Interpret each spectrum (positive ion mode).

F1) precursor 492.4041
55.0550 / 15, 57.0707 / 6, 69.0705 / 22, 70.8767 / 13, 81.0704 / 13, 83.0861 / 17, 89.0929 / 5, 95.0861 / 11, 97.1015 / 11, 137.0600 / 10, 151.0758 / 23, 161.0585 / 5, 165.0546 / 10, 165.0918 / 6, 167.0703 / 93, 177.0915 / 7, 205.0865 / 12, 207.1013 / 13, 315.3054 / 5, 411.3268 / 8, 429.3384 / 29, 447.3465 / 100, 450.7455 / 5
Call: Tentative formulas, best first: C30H54NO4+ 0.90. Top candidate: [M+H]+ of C30H53NO4. If C30H54NO4+: fragment formulas: 447.3465 C28H47O4+, 429.3384 C28H45O3+, 411.3268 C28H43O2+, 315.3054 C23H39+, 207.1013 C12H15O3+, 205.0865 C12H13O3+, 177.0915 C11H13O2+, 167.0703 C9H11O3+, 165.0918 C10H13O2+, 165.0546 C9H9O3+, 151.0758 C9H11O2+, 137.0600 C8H9O2+, 97.1015 C7H13+, 95.0861 C7H11+, 83.0861 C6H11+, 81.0704 C6H9+, 69.0705 C5H9+, 57.0707 C4H9+, 55.0550 C4H7+. Mass differences fit C2H7N to 447.3465. Collision energy 27.5.

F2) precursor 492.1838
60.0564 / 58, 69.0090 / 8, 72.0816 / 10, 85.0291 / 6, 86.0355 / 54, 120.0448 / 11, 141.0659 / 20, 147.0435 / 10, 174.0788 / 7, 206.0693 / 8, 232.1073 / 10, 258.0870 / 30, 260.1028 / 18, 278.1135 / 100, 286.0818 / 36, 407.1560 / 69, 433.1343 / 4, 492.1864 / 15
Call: Low-mass fragments fit 141.0659 C6H9N2O2+, 85.0291 C4H5O2+, 69.0090 C2HN2O+. Collision energy 27.5.

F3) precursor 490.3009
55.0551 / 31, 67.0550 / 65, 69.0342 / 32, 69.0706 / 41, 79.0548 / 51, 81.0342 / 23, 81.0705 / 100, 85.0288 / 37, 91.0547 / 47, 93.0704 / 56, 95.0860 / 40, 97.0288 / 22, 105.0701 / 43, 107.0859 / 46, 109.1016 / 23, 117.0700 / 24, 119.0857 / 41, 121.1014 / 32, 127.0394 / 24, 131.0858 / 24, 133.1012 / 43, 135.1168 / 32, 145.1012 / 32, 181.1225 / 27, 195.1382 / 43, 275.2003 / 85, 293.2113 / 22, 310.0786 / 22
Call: Tentative composition C24H44NO9+. Collision energy 27.5.
Peaks: 55.0551 C4H7+ | 67.0550 C5H7+ | 69.0342 C4H5O+ | 69.0706 C5H9+ | 79.0548 C6H7+ | 81.0342 C5H5O+ | 81.0705 C6H9+ | 85.0288 C4H5O2+ | 91.0547 C7H7+ | 93.0704 C7H9+ | 95.0860 C7H11+ | 97.0288 C5H5O2+ | 105.0701 C8H9+ | 107.0859 C8H11+ | 109.1016 C8H13+ | 117.0700 C9H9+ | 119.0857 C9H11+ | 121.1014 C9H13+ | 127.0394 C6H7O3+ | 131.0858 C10H11+ | 133.1012 C10H13+ | 135.1168 C10H15+ | 145.1012 C11H13+ | 181.1225 C11H17O2+ | 195.1382 C12H19O2+ | 293.2113 C18H29O3+ (C6H15NO6 lost)

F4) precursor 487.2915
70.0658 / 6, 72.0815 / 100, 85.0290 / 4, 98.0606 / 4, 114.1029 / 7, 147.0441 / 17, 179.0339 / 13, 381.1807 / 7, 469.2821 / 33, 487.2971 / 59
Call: Mass differences fit H2O to 469.2821. Low-mass fragments fit 114.1029 C5H12N3+. Collision energy 27.5.

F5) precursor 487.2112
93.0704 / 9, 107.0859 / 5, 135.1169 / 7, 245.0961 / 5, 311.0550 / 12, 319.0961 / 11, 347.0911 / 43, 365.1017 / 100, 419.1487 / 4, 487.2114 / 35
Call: Tentative composition C30H31O6+. Collision energy 27.5.
Peaks: 93.0704 C7H9+ | 107.0859 C8H11+ | 135.1169 C10H15+ | 245.0961 C18H13O+ | 311.0550 C17H11O6+ (C13H20 lost) | 319.0961 C20H15O4+ (C10H16O2 lost) | 347.0911 C21H15O5+ (C9H16O lost) | 365.1017 C21H17O6+ (C9H14 lost) | 419.1487 C25H23O6+ (C5H8 lost) | 487.2114 C30H31O6+ precursor

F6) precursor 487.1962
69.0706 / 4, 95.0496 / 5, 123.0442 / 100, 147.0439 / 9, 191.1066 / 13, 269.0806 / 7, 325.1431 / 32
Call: Tentative formulas, best first: C26H31O9+ 0.87. If C26H31O9+: main product ions: 325.1431 C20H21O4+, 269.0806 C16H13O4+, 191.1066 C12H15O2+, 147.0439 C9H7O2+, 123.0442 C7H7O2+, 95.0496 C6H7O+, 69.0706 C5H9+. Mass differences fit C6H10O5 to 325.1431. Collision energy 27.5.

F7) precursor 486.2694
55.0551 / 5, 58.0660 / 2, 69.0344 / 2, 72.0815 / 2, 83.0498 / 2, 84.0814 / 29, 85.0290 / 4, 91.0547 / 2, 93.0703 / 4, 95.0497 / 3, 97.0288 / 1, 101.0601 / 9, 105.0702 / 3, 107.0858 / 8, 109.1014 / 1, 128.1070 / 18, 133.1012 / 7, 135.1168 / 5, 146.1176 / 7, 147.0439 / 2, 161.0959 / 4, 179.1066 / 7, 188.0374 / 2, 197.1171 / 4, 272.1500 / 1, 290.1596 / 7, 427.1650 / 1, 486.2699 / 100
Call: Tentative formulas, best first: C24H40NO9+ 0.83. If C24H40NO9+: peaks explained: 290.1596 C13H24NO6+, 272.1500 C13H22NO5+, 197.1171 C11H17O3+, 179.1066 C11H15O2+, 161.0959 C11H13O+, 147.0439 C9H7O2+, 135.1168 C10H15+, 133.1012 C10H13+, 109.1014 C8H13+, 107.0858 C8H11+, 105.0702 C8H9+, 101.0601 C5H9O2+, 97.0288 C5H5O2+, 95.0497 C6H7O+, 93.0703 C7H9+, 91.0547 C7H7+, 85.0290 C4H5O2+, 83.0498 C5H7O+, 69.0344 C4H5O+, 55.0551 C4H7+. Collision energy 27.5.

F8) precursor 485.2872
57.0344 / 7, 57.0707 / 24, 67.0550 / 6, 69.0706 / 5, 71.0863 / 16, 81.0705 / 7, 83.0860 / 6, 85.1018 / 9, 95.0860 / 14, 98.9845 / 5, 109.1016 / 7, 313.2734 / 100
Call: Tentatively the lipid LPG 16:0 (C22H45O9P, [M+H]+). Collision energy 27.5.
Peaks: 57.0344 C3H5O+ | 57.0707 C4H9+ | 67.0550 C5H7+ | 69.0706 C5H9+ | 71.0863 C5H11+ | 81.0705 C6H9+ | 83.0860 C6H11+ | 85.1018 C6H13+ | 95.0860 C7H11+ | 98.9845 H4O4P+ | 109.1016 C8H13+ | 313.2734 C19H37O3+ (C3H9O6P lost)

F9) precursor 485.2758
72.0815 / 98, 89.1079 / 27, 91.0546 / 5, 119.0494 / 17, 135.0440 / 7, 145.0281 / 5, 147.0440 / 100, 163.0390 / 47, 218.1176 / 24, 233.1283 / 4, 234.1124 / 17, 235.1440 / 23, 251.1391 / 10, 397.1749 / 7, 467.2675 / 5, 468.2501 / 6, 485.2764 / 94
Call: Tentative composition C26H37N4O5+. Collision energy 27.5.
Peaks: 72.0815 C4H10N+ | 89.1079 C4H13N2+ | 91.0546 C7H7+ | 119.0494 C8H7O+ | 135.0440 C8H7O2+ | 145.0281 C9H5O2+ | 147.0440 C9H7O2+ | 163.0390 C9H7O3+ | 218.1176 C13H16NO2+ | 233.1283 C13H17N2O2+ | 234.1124 C13H16NO3+ | 235.1440 C13H19N2O2+ | 251.1391 C13H19N2O3+ | 397.1749 C22H25N2O5+ (C4H12N2 lost) | 467.2675 C26H35N4O4+ (H2O lost) | 468.2501 C26H34N3O5+ (NH3 lost) | 485.2764 C26H37N4O5+ precursor

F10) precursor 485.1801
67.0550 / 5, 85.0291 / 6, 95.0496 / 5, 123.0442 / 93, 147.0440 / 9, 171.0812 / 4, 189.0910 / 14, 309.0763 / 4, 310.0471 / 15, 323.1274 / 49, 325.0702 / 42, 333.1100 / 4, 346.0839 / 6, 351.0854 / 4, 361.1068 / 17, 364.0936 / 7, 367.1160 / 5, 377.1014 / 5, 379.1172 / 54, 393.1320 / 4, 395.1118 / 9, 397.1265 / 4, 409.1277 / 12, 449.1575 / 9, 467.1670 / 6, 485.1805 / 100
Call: Tentative composition C26H29O9+. Collision energy 27.5.
Peaks: 67.0550 C5H7+ | 85.0291 C4H5O2+ | 95.0496 C6H7O+ | 123.0442 C7H7O2+ | 147.0440 C9H7O2+ | 171.0812 C12H11O+ | 189.0910 C12H13O2+ | 309.0763 C18H13O5+ (C8H16O4 lost) | 310.0471 C17H10O6+• | 323.1274 C20H19O4+ (C6H10O5 lost) | 325.0702 C18H13O6+ (C8H16O3 lost) | 351.0854 C20H15O6+ (C6H14O3 lost) | 379.1172 C22H19O6+ (C4H10O3 lost) | 393.1320 C23H21O6+ (C3H8O3 lost) | 395.1118 C22H19O7+ (C4H10O2 lost) | 409.1277 C23H21O7+ (C3H8O2 lost) | 485.1805 C26H29O9+ precursor

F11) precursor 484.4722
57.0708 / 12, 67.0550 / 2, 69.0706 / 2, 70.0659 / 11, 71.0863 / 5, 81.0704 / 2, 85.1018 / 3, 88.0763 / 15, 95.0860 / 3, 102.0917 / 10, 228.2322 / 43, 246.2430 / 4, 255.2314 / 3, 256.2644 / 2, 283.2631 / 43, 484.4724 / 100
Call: Tentative composition C30H62NO3+. Collision energy 27.5.
Peaks: 57.0708 C4H9+ | 67.0550 C5H7+ | 69.0706 C5H9+ | 70.0659 C4H8N+ | 71.0863 C5H11+ | 81.0704 C6H9+ | 85.1018 C6H13+ | 88.0763 C4H10NO+ | 95.0860 C7H11+ | 102.0917 C5H12NO+ | 228.2322 C14H30NO+ | 246.2430 C14H32NO2+ | 255.2314 C16H31O2+ | 256.2644 C16H34NO+ | 283.2631 C18H35O2+ | 484.4724 C30H62NO3+ precursor

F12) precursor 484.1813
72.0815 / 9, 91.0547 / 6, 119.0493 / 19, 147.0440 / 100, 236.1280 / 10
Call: Tentative composition C22H30NO11+. Collision energy 27.5.
Peaks: 72.0815 C4H10N+ | 91.0547 C7H7+ | 119.0493 C8H7O+ | 147.0440 C9H7O2+ | 236.1280 C13H18NO3+

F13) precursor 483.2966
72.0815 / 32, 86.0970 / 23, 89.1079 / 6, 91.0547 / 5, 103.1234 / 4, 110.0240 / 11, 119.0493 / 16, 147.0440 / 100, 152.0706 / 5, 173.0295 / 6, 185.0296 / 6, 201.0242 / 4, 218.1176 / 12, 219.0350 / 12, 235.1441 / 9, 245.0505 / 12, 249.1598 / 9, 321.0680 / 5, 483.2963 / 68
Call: Likely formula C27H38N4O4 ([M+H]+, ion C27H39N4O4+). Collision energy 27.5.
Peaks: 72.0815 C4H10N+ | 86.0970 C5H12N+ | 89.1079 C4H13N2+ | 91.0547 C7H7+ | 103.1234 C5H15N2+ | 110.0240 C5H4NO2+ | 119.0493 C8H7O+ | 147.0440 C9H7O2+ | 152.0706 C8H10NO2+ | 218.1176 C13H16NO2+ | 235.1441 C13H19N2O2+ | 249.1598 C14H21N2O2+ | 483.2963 C27H39N4O4+ precursor

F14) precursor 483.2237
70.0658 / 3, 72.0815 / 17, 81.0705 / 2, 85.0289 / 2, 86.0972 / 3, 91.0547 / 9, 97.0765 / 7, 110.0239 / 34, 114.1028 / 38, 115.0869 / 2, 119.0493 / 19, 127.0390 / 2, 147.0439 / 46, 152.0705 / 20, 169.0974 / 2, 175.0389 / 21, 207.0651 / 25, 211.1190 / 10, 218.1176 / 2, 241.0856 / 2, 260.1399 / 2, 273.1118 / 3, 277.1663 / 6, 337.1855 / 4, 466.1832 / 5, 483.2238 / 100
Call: Tentative formulas, best first: C25H31N4O6+ 0.22. Low-mass fragments fit 169.0974 C8H13N2O2+, 152.0705 C8H10NO2+, 114.1028 C5H12N3+, 110.0239 C5H4NO2+, 97.0765 C5H9N2+, 91.0547 C7H7+, 70.0658 C4H8N+. Possible markers: 91.0547 (benzyl or tropylium). Collision energy 27.5.

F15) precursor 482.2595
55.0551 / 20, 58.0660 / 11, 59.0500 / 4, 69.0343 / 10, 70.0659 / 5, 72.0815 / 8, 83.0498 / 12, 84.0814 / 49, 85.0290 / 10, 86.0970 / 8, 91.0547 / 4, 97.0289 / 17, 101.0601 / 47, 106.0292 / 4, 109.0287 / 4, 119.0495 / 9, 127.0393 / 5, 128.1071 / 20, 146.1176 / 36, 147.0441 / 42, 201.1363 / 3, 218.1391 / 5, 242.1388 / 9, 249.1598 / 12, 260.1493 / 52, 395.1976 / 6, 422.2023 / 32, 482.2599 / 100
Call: Tentative formulas, best first: C21H40NO11+ 0.76. If C21H40NO11+: fragment formulas: 422.2023 C18H32NO10+, 260.1493 C12H22NO5+, 242.1388 C12H20NO4+, 218.1391 C10H20NO4+, 147.0441 C9H7O2+, 127.0393 C6H7O3+, 119.0495 C8H7O+, 109.0287 C6H5O2+, 101.0601 C5H9O2+, 97.0289 C5H5O2+, 91.0547 C7H7+, 85.0290 C4H5O2+, 83.0498 C5H7O+, 69.0343 C4H5O+, 59.0500 C3H7O+, 55.0551 C4H7+. Collision energy 27.5.

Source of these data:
Study organism: Ormosia hosiei
MS platform: Q Exactive
Study: Reference metabolome of Ormosia hosiei, several tissues, redundant spectra removed
